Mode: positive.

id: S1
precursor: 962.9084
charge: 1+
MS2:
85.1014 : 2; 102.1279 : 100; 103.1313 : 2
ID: Ion formula probably C61H120NO6+. Observed at 1109 s. Energy setting: 25.

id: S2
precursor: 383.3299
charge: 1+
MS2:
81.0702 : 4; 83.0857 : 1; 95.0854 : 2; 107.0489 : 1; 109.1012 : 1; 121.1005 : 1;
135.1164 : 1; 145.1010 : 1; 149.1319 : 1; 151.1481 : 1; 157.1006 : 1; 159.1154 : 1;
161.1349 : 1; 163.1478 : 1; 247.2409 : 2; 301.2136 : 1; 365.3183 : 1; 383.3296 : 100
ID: Likely formula C27H42O ([M+H]+, ion C27H43O+). Class: Steroids and steroid derivatives. Observed at 1109 s. Energy setting: 25.
Peak assignments: 81.0702 = C6H9+ | 83.0857 = C6H11+ | 95.0854 = C7H11+ | 107.0489 = C7H7O+ | 109.1012 = C8H13+ | 121.1005 = C9H13+ | 135.1164 = C10H15+ | 145.1010 = C11H13+ | 149.1319 = C11H17+ | 151.1481 = C11H19+ | 157.1006 = C12H13+ | 163.1478 = C12H19+ | 383.3296 = C27H43O+ (precursor)
Chance of each structure: 3,5-cholestadien-7-one, CC(C)CCCC(C)C1CCC2C3C(=O)C=C4C=CCCC4(C)C3CCC12C as [M+H]+, p=0.51 | CC(C)CCCC(C)C1CCC2C3=CC=C4CC(=O)CCC4(C)C3CCC21C as [M+H]+, p=0.13 | 7-Oxocholesterol, CC(C)CCCC(C)C1CCC2C3C(=O)C=C4CC(O)CCC4(C)C3CCC12C as [M+H-H2O]+, p=0.04 | CC(C)CCCC(C)C1CCC2C3C(C=O)=C4C=CCCC4(C)C3CCC12C as [M+H]+, p=0.04 | other, p=0.28

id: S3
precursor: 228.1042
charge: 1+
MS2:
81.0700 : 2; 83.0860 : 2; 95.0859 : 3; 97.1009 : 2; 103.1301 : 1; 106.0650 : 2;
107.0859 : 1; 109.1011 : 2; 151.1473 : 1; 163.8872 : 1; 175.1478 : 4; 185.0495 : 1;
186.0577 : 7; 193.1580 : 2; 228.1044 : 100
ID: Losses from the precursor: C3H6 to 186.0577. By mass alone: 109.1011 C8H13+, 107.0859 C8H11+, 106.0650 C7H8N+, 97.1009 C7H13+, 95.0859 C7H11+, 83.0860 C6H11+, 81.0700 C6H9+. Observed at 1109 s. Energy setting: 25.

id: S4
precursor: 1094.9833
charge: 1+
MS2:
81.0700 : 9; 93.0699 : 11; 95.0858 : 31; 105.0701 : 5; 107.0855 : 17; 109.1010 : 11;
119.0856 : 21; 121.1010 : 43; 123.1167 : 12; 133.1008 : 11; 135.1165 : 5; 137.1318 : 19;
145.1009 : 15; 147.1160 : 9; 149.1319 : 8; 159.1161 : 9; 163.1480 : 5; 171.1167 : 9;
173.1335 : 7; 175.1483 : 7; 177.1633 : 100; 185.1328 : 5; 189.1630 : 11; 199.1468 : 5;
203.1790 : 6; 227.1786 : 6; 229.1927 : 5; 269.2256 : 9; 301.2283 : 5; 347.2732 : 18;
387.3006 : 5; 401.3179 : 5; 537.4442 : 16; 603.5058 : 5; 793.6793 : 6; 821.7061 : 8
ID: By mass alone: 173.1335 C13H17+, 171.1167 C13H15+, 163.1480 C12H19+, 145.1009 C11H13+, 135.1165 C10H15+, 133.1008 C10H13+, 123.1167 C9H15+, 121.1010 C9H13+, 119.0856 C9H11+, 109.1010 C8H13+, 107.0855 C8H11+, 105.0701 C8H9+, 95.0858 C7H11+, 93.0699 C7H9+, 81.0700 C6H9+. Observed at 1111 s. Energy setting: 25.

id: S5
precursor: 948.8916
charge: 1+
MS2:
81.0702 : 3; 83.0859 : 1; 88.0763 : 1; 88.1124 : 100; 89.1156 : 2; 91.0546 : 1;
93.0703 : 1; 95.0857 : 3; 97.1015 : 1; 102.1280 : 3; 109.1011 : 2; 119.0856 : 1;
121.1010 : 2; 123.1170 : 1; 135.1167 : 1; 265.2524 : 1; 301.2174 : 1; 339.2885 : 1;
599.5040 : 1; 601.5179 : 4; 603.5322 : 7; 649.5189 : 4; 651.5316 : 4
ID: Ion formula probably C60H118NO6+. A better scan would help confirm this. Observed at 1111 s. Energy setting: 25.

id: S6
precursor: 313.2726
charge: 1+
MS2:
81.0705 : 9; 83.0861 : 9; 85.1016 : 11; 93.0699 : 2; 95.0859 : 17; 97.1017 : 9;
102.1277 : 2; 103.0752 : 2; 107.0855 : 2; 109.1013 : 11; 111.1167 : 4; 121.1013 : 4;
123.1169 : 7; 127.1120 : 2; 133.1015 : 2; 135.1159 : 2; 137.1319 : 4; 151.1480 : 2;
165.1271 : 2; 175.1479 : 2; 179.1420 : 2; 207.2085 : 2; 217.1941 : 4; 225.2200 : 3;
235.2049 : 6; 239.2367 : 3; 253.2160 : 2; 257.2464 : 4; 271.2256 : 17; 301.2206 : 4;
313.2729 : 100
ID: Probably MG 16:0, C19H38O4, as [M+H-H2O]+. Observed at 1112 s. Energy setting: 25.
Peak assignments: 81.0705 = C6H9+ | 83.0861 = C6H11+ | 85.1016 = C6H13+ | 93.0699 = C7H9+ | 95.0859 = C7H11+ | 97.1017 = C7H13+ | 103.0752 = C5H11O2+ | 107.0855 = C8H11+ | 109.1013 = C8H13+ | 111.1167 = C8H15+ | 121.1013 = C9H13+ loss of C10H24O3 | 123.1169 = C9H15+ loss of C10H22O3 | 127.1120 = C8H15O+ loss of C11H22O2 | 133.1015 = C10H13+ loss of C9H24O3 | 137.1319 = C10H17+ loss of C9H20O3 | 151.1480 = C11H19+ loss of C8H18O3 | 165.1271 = C11H17O+ loss of C8H20O2 | 235.2049 = C16H27O+ loss of C3H10O2 | 239.2367 = C16H31O+ loss of C3H6O2 | 253.2160 = C16H29O2+ loss of C3H8O | 313.2729 = C19H37O3+ (precursor)

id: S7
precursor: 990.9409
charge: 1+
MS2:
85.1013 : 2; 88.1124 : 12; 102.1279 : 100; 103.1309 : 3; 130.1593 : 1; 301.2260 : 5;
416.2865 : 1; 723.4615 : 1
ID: By mass alone: 102.1279 C6H16N+, 88.1124 C5H14N+. Observed at 1114 s. Energy setting: 25.

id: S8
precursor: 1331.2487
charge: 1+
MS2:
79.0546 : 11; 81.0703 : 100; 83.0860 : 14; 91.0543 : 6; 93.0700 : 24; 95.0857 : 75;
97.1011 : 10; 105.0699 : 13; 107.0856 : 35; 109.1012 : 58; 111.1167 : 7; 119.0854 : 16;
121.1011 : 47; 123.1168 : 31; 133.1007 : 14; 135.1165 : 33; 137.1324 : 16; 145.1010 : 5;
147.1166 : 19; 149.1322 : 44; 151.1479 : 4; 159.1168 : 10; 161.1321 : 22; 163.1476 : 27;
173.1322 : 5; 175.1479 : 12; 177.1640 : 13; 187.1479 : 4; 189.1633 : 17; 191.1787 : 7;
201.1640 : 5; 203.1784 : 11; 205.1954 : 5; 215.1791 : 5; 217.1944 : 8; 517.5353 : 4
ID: By mass alone: 161.1321 C12H17+, 159.1168 C12H15+, 149.1322 C11H17+, 147.1166 C11H15+, 145.1010 C11H13+, 137.1324 C10H17+, 135.1165 C10H15+, 133.1007 C10H13+, 123.1168 C9H15+, 121.1011 C9H13+, 119.0854 C9H11+, 111.1167 C8H15+, 109.1012 C8H13+, 107.0856 C8H11+, 105.0699 C8H9+, 97.1011 C7H13+, 95.0857 C7H11+, 93.0700 C7H9+, 91.0543 C7H7+, 83.0860 C6H11+, 81.0703 C6H9+, 79.0546 C6H7+. Observed at 1114 s. Energy setting: 25.

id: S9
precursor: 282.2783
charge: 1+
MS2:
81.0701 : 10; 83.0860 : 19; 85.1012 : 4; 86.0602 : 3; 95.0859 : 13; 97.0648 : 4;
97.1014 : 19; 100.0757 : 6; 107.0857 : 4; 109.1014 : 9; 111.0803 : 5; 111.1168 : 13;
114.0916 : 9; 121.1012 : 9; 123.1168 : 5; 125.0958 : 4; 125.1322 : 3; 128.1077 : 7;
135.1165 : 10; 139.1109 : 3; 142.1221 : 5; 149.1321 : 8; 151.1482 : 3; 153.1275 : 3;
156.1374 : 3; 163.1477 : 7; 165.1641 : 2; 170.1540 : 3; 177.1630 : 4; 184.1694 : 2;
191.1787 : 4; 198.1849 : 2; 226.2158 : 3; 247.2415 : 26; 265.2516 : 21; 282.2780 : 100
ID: Tentatively the lipid FA 18:1 amide (C18H35NO, [M+H]+). Observed at 1115 s. Energy setting: 25.
Peak assignments: 81.0701 = C6H9+ | 83.0860 = C6H11+ loss of C12H25NO | 85.1012 = C6H13+ loss of C12H23NO | 86.0602 = C4H8NO+ loss of C14H28 | 95.0859 = C7H11+ loss of C11H25NO | 97.0648 = C6H9O+ loss of C12H27N | 97.1014 = C7H13+ loss of C11H23NO | 100.0757 = C5H10NO+ loss of C13H26 | 107.0857 = C8H11+ loss of C10H25NO | 109.1014 = C8H13+ loss of C10H23NO | 111.0803 = C7H11O+ loss of C11H25N | 111.1168 = C8H15+ loss of C10H21NO | 114.0916 = C6H12NO+ loss of C12H24 | 121.1012 = C9H13+ loss of C9H23NO | 123.1168 = C9H15+ loss of C9H21NO | 125.0958 = C8H13O+ loss of C10H23N | 125.1322 = C9H17+ loss of C9H19NO | 128.1077 = C7H14NO+ loss of C11H22 | 135.1165 = C10H15+ loss of C8H21NO | 142.1221 = C8H16NO+ loss of C10H20 | 149.1321 = C11H17+ loss of C7H19NO | 151.1482 = C11H19+ loss of C7H17NO | 153.1275 = C10H17O+ loss of C8H19N | 165.1641 = C12H21+ loss of C6H15NO | 170.1540 = C10H20NO+ loss of C8H16 | 184.1694 = C11H22NO+ loss of C7H14 | 198.1849 = C12H24NO+ loss of C6H12 | 247.2415 = C18H31+ loss of H2O + NH3 | 282.2780 = C18H36NO+ (precursor)

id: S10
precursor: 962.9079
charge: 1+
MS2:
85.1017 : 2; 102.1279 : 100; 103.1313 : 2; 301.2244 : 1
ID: Ion formula probably C61H120NO6+. Observed at 1115 s. Energy setting: 25.

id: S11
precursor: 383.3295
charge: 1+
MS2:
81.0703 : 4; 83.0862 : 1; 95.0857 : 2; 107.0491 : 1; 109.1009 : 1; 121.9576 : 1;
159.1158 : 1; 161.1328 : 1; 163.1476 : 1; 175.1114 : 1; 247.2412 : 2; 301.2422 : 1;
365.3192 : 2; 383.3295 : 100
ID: Likely formula C27H42O ([M+H]+, ion C27H43O+). Class: Steroids and steroid derivatives. Observed at 1116 s. Energy setting: 25.
Peak assignments: 81.0703 = C6H9+ | 83.0862 = C6H11+ | 95.0857 = C7H11+ | 107.0491 = C7H7O+ | 109.1009 = C8H13+ | 161.1328 = C12H17+ | 163.1476 = C12H19+ | 175.1114 = C12H15O+ | 365.3192 = C27H41+ loss of H2O | 383.3295 = C27H43O+ (precursor)
Chance of each structure: 3,5-cholestadien-7-one, CC(C)CCCC(C)C1CCC2C3C(=O)C=C4C=CCCC4(C)C3CCC12C as [M+H]+, p=0.51 | CC(C)CCCC(C)C1CCC2C3=CC=C4CC(=O)CCC4(C)C3CCC21C as [M+H]+, p=0.13 | 7-Oxocholesterol, CC(C)CCCC(C)C1CCC2C3C(=O)C=C4CC(O)CCC4(C)C3CCC12C as [M+H-H2O]+, p=0.04 | CC(C)CCCC(C)C1CCC2C3C(C=O)=C4C=CCCC4(C)C3CCC12C as [M+H]+, p=0.04 | other, p=0.28

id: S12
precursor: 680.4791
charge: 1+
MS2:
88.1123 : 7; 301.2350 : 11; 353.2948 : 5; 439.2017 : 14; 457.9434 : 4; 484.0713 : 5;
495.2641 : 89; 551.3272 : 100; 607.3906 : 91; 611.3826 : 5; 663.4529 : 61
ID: [M+NH4]+ of C42H63O4P; probably Tris(2,4-di-tert-butylphenyl)phosphate, CC(C)(C)c1ccc(OP(=O)(Oc2ccc(C(C)(C)C)cc2C(C)(C)C)Oc2ccc(C(C)(C)C)cc2C(C)(C)C)c(C(C)(C)C)c1 or a near isomer. Class: Organic phosphoric acids and derivatives. Observed at 1116 s. Energy setting: 25.
Peak assignments: 551.3272 = C34H48O4P+ loss of C8H19N | 607.3906 = C38H56O4P+ loss of C4H11N | 663.4529 = C42H64O4P+ loss of NH3
Chance of each structure for C42H63O4P [M+NH4]+: Tris(2,4-di-tert-butylphenyl)phosphate, CC(C)(C)c1ccc(OP(=O)(Oc2ccc(C(C)(C)C)cc2C(C)(C)C)Oc2ccc(C(C)(C)C)cc2C(C)(C)C)c(C(C)(C)C)c1, p=0.36 | tris(3,5-ditert-butylphenyl) phosphate, CC(C)(C)c1cc(OP(=O)(Oc2cc(C(C)(C)C)cc(C(C)(C)C)c2)Oc2cc(C(C)(C)C)cc(C(C)(C)C)c2)cc(C(C)(C)C)c1, p=0.04 | other, p=0.60

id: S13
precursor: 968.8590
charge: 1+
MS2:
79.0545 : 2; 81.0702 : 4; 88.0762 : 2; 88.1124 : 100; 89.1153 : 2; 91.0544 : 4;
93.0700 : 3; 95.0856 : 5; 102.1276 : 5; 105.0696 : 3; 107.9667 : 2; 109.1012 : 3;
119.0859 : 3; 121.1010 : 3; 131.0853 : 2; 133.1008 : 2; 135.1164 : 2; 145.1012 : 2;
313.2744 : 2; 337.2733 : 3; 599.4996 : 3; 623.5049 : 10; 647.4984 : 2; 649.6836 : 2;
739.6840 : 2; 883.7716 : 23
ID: Ion formula probably C60H115NNaO6+. Another ion of the same compound would help confirm this. Observed at 1117 s. Energy setting: 25.
Peak assignments: 88.1124 = C5H14N+ | 91.0544 = C7H7+ | 95.0856 = C7H11+ | 102.1276 = C6H16N+ | 883.7716 = C55H104NaO6+ loss of C5H11N

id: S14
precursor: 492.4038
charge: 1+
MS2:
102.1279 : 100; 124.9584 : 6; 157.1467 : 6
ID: Ion formula probably C30H54NO4+. Observed at 1118 s. Energy setting: 25.
Peak assignments: 102.1279 = C6H16N+

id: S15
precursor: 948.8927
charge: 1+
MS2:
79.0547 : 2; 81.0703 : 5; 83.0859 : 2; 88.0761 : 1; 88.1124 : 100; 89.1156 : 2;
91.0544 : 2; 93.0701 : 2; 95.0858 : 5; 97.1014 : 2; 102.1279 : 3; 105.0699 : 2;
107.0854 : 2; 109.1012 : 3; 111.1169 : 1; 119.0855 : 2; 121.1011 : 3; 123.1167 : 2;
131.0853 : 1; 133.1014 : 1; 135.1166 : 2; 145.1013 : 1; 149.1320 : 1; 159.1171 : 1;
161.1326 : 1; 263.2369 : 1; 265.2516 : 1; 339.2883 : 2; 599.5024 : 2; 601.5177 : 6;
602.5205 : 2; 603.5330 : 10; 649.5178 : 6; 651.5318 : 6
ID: Ion formula probably C60H118NO6+. A better scan would help confirm this. Observed at 1118 s. Energy setting: 25.
Peak assignments: 81.0703 = C6H9+ | 95.0858 = C7H11+

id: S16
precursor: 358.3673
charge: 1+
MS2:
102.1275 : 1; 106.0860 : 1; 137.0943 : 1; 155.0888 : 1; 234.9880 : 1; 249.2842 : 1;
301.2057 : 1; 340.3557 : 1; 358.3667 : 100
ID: Ion formula probably C22H48NO2+. Observed at 1119 s. Energy setting: 25.

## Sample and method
Organism or sample type: Mus musculus
Instrument: Thermo Q Exactive Plus Orbitrap
Study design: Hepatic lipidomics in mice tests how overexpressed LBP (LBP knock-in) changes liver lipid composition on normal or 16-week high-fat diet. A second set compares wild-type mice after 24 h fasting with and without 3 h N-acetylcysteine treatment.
This injection: method: positive mode, reversed phase C18; treatment: 24 h fasting, no NAC; material: liver; genotype: wild type; chromatography: Reversed phase; ACQUITY UPLC CSH C18 (100 x 2.1mm,1.7um)
Title: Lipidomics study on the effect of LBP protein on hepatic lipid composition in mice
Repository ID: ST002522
